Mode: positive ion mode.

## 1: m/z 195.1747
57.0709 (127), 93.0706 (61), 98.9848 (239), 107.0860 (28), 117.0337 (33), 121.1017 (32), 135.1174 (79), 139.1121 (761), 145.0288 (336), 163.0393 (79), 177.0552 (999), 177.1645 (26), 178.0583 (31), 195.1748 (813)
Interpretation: Ion formula C13H23O+; adduct and structure open. Observed at 17.3 min.

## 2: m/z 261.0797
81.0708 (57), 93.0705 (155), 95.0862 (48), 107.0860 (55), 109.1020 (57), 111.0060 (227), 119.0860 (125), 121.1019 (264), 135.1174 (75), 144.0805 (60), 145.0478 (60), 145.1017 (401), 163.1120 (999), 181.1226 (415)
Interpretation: Tentative composition C11H17O5S+. Confidence 0.65. Observed at 16.4 min.
Assigned peaks: 181.1226 C11H17O2+ (loss of SO3); 163.1120 C11H15O+ (loss of H2O4S); 135.1174 C10H15+ (loss of CH2O5S); 121.1019 C9H13+ (loss of C2H4O5S); 119.0860 C9H11+ (loss of C2H6O5S); 109.1020 C8H13+ (loss of C3H4O5S); 107.0860 C8H11+ (loss of C3H6O5S); 95.0862 C7H11+ (loss of C4H6O5S); 93.0705 C7H9+ (loss of C4H8O5S); 81.0708 C6H9+ (loss of C5H8O5S)

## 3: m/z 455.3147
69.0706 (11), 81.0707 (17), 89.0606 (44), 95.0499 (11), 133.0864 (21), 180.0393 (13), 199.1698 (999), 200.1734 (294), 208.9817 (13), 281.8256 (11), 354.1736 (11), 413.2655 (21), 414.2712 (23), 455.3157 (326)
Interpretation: Ranked ion formulas (unconfirmed): C29H43O4+ 0.26. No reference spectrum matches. Observed at 16.6 min.

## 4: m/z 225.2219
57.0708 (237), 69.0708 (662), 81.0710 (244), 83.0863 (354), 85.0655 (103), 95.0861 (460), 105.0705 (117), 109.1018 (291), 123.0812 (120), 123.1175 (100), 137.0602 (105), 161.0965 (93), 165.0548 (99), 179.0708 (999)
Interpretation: Likely formula C15H28O ([M+H]+, ion C15H29O+). Confidence 0.93. Observed at 17.4 min.
Assigned peaks: 123.1175 C9H15+ (loss of C6H14O); 109.1018 C8H13+ (loss of C7H16O); 95.0861 C7H11+ (loss of C8H18O); 85.0655 C5H9O+ (loss of C10H20); 83.0863 C6H11+ (loss of C9H18O); 81.0710 C6H9+ (loss of C9H20O); 69.0708 C5H9+ (loss of C10H20O); 57.0708 C4H9+ (loss of C11H20O)

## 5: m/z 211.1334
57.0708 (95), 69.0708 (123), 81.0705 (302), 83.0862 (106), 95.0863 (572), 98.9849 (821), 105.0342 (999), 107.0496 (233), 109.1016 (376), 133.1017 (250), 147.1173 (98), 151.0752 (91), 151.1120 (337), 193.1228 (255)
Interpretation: Likely formula C12H18O3 ([M+H]+, ion C12H19O3+). Confidence 0.75. Observed at 16.6 min.
Assigned peaks: 193.1228 C12H17O2+ (loss of H2O); 151.1120 C10H15O+ (loss of C2H4O2); 151.0752 C9H11O2+ (loss of C3H8O); 147.1173 C11H15+ (loss of CH2O2 + H2O); 133.1017 C10H13+ (loss of C2H6O3); 109.1016 C8H13+ (loss of C4H6O3); 107.0496 C7H7O+ (loss of C5H12O2); 105.0342 C7H5O+ (loss of C5H14O2); 95.0863 C7H11+ (loss of C5H8O3); 83.0862 C6H11+ (loss of C6H8O3); 81.0705 C6H9+ (loss of C6H10O3); 69.0708 C5H9+ (loss of C7H10O3); 57.0708 C4H9+ (loss of C8H10O3)

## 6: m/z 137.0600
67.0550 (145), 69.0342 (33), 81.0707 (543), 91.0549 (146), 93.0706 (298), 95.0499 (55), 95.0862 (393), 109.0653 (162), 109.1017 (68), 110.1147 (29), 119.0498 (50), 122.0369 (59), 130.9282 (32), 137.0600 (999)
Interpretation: Likely formula C8H8O2 ([M+H]+, ion C8H9O2+). Confidence 0.80. Observed at 16.4 min.
Assigned peaks: 137.0600 C8H9O2+ (precursor); 122.0369 C7H6O2+•; 119.0498 C8H7O+ (loss of H2O); 109.0653 C7H9O+ (loss of CO); 95.0499 C6H7O+ (loss of C2H2O); 93.0706 C7H9+ (loss of CO2); 91.0549 C7H7+ (loss of CH2O2); 81.0707 C6H9+ (loss of C2O2); 69.0342 C4H5O+ (loss of C4H4O); 67.0550 C5H7+ (loss of C3H2O2)

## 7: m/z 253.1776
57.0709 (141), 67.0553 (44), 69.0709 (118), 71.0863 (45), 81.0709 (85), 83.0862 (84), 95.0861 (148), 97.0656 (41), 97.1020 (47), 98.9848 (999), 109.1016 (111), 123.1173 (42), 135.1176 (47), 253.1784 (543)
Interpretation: Tentative composition C13H26NaO3+. Observed at 16.8 min.

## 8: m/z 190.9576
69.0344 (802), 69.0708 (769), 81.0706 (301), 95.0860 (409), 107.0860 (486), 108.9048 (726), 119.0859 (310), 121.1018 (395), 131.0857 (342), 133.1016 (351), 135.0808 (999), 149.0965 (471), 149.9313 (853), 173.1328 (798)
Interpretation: No confident formula. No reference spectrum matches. Observed at 17.0 min.

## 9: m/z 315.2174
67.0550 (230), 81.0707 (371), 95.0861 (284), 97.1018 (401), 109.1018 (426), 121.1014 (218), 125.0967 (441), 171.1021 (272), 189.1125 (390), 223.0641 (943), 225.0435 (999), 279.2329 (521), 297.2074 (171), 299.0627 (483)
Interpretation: Reads as magnesium adduct ion (MgC16H34NOCl+). Confidence 0.96. Observed at 16.2 min.

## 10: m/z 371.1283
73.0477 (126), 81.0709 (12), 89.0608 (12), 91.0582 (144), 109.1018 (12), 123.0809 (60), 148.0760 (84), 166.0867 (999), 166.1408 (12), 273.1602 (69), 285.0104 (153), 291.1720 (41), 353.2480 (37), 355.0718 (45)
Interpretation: Ranked ion formulas (unconfirmed): C16H23N2O6S+ 0.21. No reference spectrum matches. Observed at 16.6 min.

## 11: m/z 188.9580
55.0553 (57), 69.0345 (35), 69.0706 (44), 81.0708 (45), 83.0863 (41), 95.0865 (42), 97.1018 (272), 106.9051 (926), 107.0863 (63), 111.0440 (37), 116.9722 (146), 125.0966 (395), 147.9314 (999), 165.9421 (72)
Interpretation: Reads as inorganic or metal-containing ion. Confidence 0.80. Observed at 16.5 min.

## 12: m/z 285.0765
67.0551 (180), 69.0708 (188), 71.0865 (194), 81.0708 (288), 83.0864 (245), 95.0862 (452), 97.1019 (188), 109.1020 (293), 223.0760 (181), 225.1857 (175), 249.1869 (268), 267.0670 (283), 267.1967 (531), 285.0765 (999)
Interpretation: Neutral losses: H2O to 267.0670. By mass alone: 83.0864 C6H11+, 81.0708 C6H9+, 71.0865 C5H11+, 69.0708 C5H9+, 67.0551 C5H7+. No confident formula. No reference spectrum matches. Observed at 16.3 min.

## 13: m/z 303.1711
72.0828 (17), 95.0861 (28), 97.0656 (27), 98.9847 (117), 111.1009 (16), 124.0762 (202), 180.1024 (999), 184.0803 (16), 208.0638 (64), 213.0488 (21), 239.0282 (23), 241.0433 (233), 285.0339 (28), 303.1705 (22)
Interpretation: Tentative composition C17H23N2O3+. The call may need more than this one scan. Confidence 0.63. Observed at 17.5 min.
Chance of each structure for C17H22N2O3 [M+H]+: CCC1=C(C)C(=O)NC1=Cc1[nH]c(C)c(CCC(=O)O)c1C (0.11); other (0.89)
Assigned peaks: 303.1705 C17H23N2O3+ (precursor); 180.1024 C10H14NO2+ (loss of C7H9NO); 124.0762 C7H10NO+ (loss of C10H13NO2)

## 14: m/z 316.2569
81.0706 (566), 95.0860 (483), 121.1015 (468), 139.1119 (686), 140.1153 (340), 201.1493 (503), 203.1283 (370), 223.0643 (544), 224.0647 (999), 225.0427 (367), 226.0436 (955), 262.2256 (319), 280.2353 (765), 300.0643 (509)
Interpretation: Tentative composition C18H35O4+. The selected precursor is its M+1 isotope peak. Observed at 16.4 min.

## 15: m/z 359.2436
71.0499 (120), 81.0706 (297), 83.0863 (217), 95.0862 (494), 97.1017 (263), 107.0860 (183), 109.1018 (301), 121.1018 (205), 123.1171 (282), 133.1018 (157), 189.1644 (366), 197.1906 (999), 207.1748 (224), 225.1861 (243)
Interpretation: Tentative composition C19H35O6+. Confidence 0.59. Observed at 16.3 min.
Assigned peaks: 225.1861 C14H25O2+ (loss of C5H10O4); 207.1748 C14H23O+ (loss of C5H12O5); 197.1906 C13H25O+ (loss of C6H10O5); 189.1644 C14H21+ (loss of C5H14O6); 133.1018 C10H13+; 123.1171 C9H15+; 121.1018 C9H13+; 109.1018 C8H13+; 107.0860 C8H11+; 97.1017 C7H13+; 95.0862 C7H11+; 83.0863 C6H11+; 81.0706 C6H9+; 71.0499 C4H7O+

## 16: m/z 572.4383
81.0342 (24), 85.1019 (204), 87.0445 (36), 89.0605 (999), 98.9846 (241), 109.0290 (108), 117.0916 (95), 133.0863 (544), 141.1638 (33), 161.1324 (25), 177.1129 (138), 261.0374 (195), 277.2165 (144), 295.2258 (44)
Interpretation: Likely formula C28H58O10 ([M+NH4]+, ion C28H62NO10+). Class: Organooxygen compounds. This scan alone may not settle the call. Confidence 0.87. Observed at 17.3 min.
Chance of each structure for C28H58O10 [M+NH4]+: CCCCCCCCCCOCCOCCOCCOCCOCCOCCOCCOCCOCCO (0.43); CC(C)CCCCCCCOCCOCCOCCOCCOCCOCCOCCOCCOCCO (0.03); other (0.54)
Assigned peaks: 277.2165 C18H29O2+; 177.1129 C8H17O4+; 133.0863 C6H13O3+; 117.0916 C6H13O2+; 109.0290 C6H5O2+; 89.0605 C4H9O2+; 85.1019 C6H13+

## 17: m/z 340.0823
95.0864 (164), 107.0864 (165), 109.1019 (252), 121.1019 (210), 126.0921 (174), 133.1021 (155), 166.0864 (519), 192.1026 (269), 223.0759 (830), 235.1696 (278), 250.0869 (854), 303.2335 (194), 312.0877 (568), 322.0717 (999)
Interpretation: Likely formula C18H13NO6 ([M+H]+, ion C18H14NO6+). This scan alone may not settle the call. Confidence 0.81. Observed at 16.2 min.
Assigned peaks: 322.0717 C18H12NO5+ (loss of H2O); 312.0877 C17H14NO5+ (loss of CO); 250.0869 C16H12NO2+ (loss of C2H2O4); 223.0759 C15H11O2+ (loss of C3H3NO4)

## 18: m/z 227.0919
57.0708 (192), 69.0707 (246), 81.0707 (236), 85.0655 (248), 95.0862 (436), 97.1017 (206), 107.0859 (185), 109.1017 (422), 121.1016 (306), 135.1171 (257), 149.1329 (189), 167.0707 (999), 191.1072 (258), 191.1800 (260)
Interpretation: Likely formula C11H14O5 ([M+H]+, ion C11H15O5+). Confidence 0.90. Observed at 16.5 min.
Assigned peaks: 167.0707 C9H11O3+ (loss of C2H4O2); 121.1016 C9H13+ (loss of C2H2O5); 109.1017 C8H13+ (loss of C3H2O5); 107.0859 C8H11+ (loss of C3H4O5); 97.1017 C7H13+ (loss of C4H2O5); 95.0862 C7H11+ (loss of C4H4O5); 85.0655 C5H9O+ (loss of C6H6O4); 81.0707 C6H9+ (loss of C5H6O5); 69.0707 C5H9+ (loss of C6H6O5); 57.0708 C4H9+ (loss of C7H6O5)

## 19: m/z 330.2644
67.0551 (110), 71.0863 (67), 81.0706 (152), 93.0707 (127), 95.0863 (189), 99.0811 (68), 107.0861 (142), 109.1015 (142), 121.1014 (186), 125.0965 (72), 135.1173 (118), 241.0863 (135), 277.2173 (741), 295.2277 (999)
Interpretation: Tentatively CCCCCC1OC1CC1OC1CCCCCCCC(=O)O or a related isomer (C18H32O4, [M+NH4]+). Confidence 0.51. Observed at 16.4 min.
Chance of each structure for C18H32O4 [M+NH4]+: CCCCCC1OC1CC1OC1CCCCCCCC(=O)O (0.33); other (0.67)
Assigned peaks: 295.2277 C18H31O3+ (loss of H2O + NH3); 277.2173 C18H29O2+ (loss of 2 H2O + NH3); 135.1173 C10H15+ (loss of C8H21NO4); 125.0965 C8H13O+; 121.1014 C9H13+; 109.1015 C8H13+; 107.0861 C8H11+; 99.0811 C6H11O+; 95.0863 C7H11+; 93.0707 C7H9+; 81.0706 C6H9+; 71.0863 C5H11+; 67.0551 C5H7+

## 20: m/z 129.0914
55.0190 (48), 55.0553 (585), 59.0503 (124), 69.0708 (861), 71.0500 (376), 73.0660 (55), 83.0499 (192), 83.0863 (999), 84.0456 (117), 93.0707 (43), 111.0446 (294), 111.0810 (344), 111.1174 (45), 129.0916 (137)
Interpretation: Likely formula C7H12O2 ([M+H]+, ion C7H13O2+). Confidence 0.90. Observed at 16.1 min.
Assigned peaks: 129.0916 C7H13O2+ (precursor); 111.0810 C7H11O+ (loss of H2O); 93.0707 C7H9+ (loss of 2 H2O); 83.0863 C6H11+ (loss of CH2O2); 83.0499 C5H7O+ (loss of C2H6O); 73.0660 C4H9O+ (loss of C3H4O); 71.0500 C4H7O+ (loss of C3H6O); 69.0708 C5H9+ (loss of C2H4O2); 59.0503 C3H7O+ (loss of C4H6O); 55.0553 C4H7+ (loss of C3H6O2); 55.0190 C3H3O+ (loss of C4H10O)

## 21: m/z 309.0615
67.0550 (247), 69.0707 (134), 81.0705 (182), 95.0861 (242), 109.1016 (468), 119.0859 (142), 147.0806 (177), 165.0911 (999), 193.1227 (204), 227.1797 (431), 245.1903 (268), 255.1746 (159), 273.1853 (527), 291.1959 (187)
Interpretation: By mass alone: 119.0859 C9H11+, 95.0861 C7H11+, 81.0705 C6H9+, 69.0707 C5H9+, 67.0550 C5H7+. No confident formula. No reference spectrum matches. Observed at 17.0 min.

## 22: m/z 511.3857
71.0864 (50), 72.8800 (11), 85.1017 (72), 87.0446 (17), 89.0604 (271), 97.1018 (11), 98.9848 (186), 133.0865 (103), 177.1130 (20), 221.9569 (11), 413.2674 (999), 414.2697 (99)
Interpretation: Ion formula C26H55O9+; adduct and structure open. This scan alone may not settle the call. Much of the strong signal is not assigned to this ion. Observed at 17.3 min.

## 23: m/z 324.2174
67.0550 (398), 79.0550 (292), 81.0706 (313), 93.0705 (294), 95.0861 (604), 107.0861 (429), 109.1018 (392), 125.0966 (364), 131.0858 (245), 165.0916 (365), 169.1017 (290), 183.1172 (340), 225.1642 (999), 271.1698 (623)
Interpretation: Likely formula C18H26O4 ([M+NH4]+, ion C18H30NO4+). Confidence 0.85. Observed at 16.1 min.
Assigned peaks: 271.1698 C18H23O2+ (loss of 2 H2O + NH3); 225.1642 C17H21+ (loss of CH9NO4); 169.1017 C13H13+ (loss of C5H17NO4); 165.0916 C10H13O2+ (loss of C8H17NO2); 131.0858 C10H11+ (loss of C8H19NO4); 125.0966 C8H13O+ (loss of C10H17NO3); 109.1018 C8H13+; 107.0861 C8H11+; 95.0861 C7H11+; 93.0705 C7H9+; 81.0706 C6H9+; 79.0550 C6H7+; 67.0550 C5H7+

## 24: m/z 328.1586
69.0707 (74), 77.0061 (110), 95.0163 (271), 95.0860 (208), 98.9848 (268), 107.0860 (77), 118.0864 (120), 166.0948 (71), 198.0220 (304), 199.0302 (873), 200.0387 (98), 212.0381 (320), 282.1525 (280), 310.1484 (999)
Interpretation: Neutral losses: H2O to 310.1484, CH2O2 to 282.1525. Ranked ion formulas (unconfirmed): C16H26NO4S+ 0.88. Top candidate: [M+H]+ of C16H25NO4S. Assuming C16H26NO4S+: fragments: 310.1484 C16H24NO3S+, 282.1525 C15H24NO2S+, 212.0381 C9H10NO3S+, 200.0387 C8H10NO3S+, 198.0220 C8H8NO3S+, 118.0864 C5H12NO2+, 107.0860 C8H11+, 95.0860 C7H11+, 95.0163 C2H7O2S+, 77.0061 C2H5OS+, 69.0707 C5H9+. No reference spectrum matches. Observed at 17.2 min.

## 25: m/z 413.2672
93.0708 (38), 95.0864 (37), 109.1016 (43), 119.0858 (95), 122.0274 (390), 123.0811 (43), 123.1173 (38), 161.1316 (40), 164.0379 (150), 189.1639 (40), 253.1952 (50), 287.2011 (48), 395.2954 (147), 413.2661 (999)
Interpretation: Tentative composition C24H38NaO4+. This scan alone may not settle the call. Observed at 16.2 min.

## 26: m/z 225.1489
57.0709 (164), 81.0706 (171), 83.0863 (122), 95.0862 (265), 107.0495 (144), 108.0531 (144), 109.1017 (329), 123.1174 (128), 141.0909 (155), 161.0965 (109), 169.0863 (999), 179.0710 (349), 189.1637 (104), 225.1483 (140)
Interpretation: Likely formula C13H20O3 ([M+H]+, ion C13H21O3+). Confidence 0.88. Observed at 16.5 min.
Assigned peaks: 225.1483 C13H21O3+ (precursor); 169.0863 C9H13O3+ (loss of C4H8); 161.0965 C11H13O+ (loss of C2H8O2); 141.0909 C8H13O2+ (loss of C5H8O); 123.1174 C9H15+ (loss of C4H6O3); 109.1017 C8H13+ (loss of C5H8O3); 107.0495 C7H7O+ (loss of C6H14O2); 95.0862 C7H11+ (loss of C6H10O3); 83.0863 C6H11+ (loss of C7H10O3); 81.0706 C6H9+ (loss of C7H12O3); 57.0709 C4H9+ (loss of C9H12O3)

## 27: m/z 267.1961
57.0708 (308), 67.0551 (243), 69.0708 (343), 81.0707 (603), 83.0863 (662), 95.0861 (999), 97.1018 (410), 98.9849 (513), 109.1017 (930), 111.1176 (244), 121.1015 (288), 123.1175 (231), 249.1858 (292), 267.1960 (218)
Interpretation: A weak lead: FA 16:2;O2, C16H28O4, [M+H-H2O]+. Confidence 0.50. Observed at 16.1 min.
Assigned peaks: 267.1960 C16H27O3+ (precursor); 249.1858 C16H25O2+ (loss of H2O); 123.1175 C9H15+ (loss of C7H12O3); 121.1015 C9H13+ (loss of C7H14O3); 111.1176 C8H15+ (loss of C8H12O3); 109.1017 C8H13+ (loss of C8H14O3); 97.1018 C7H13+ (loss of C9H14O3); 95.0861 C7H11+ (loss of C9H16O3); 83.0863 C6H11+ (loss of C10H16O3); 81.0707 C6H9+ (loss of C10H18O3); 69.0708 C5H9+ (loss of C11H18O3); 67.0551 C5H7+; 57.0708 C4H9+

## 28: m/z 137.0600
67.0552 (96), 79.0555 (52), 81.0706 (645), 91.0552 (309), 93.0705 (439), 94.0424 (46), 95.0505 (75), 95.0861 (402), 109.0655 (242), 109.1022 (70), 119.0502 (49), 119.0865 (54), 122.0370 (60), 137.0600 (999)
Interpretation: Likely formula C8H8O2 ([M+H]+, ion C8H9O2+). Confidence 0.81. Observed at 16.9 min.
Assigned peaks: 137.0600 C8H9O2+ (precursor); 119.0502 C8H7O+ (loss of H2O); 109.0655 C7H9O+ (loss of CO); 95.0505 C6H7O+ (loss of C2H2O); 93.0705 C7H9+ (loss of CO2); 91.0552 C7H7+ (loss of CH2O2); 81.0706 C6H9+ (loss of C2O2); 79.0555 C6H7+ (loss of C2H2O2); 67.0552 C5H7+ (loss of C3H2O2)

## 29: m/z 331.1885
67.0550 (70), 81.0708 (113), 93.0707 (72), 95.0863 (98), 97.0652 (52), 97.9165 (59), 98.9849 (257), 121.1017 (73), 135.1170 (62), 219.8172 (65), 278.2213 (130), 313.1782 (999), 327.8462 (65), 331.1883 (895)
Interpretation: Tentative composition C18H28NaO4+. Confidence 0.82. Observed at 16.9 min.
Assigned peaks: 331.1883 C18H28NaO4+ (precursor); 313.1782 C18H26NaO3+ (loss of H2O); 135.1170 C10H15+ (loss of C8H13NaO4); 121.1017 C9H13+; 97.0652 C6H9O+; 95.0863 C7H11+; 93.0707 C7H9+; 81.0708 C6H9+; 67.0550 C5H7+

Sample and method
Species: Mus musculus
Mass spectrometer: Q-Exactive
Study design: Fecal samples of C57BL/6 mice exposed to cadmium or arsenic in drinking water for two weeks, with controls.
Medium: drinking water
Strain: C57BL/6
Material: feces
Time: 2 weeks exposure
Method: nanoLC Q-Exactive positive DDA
Title: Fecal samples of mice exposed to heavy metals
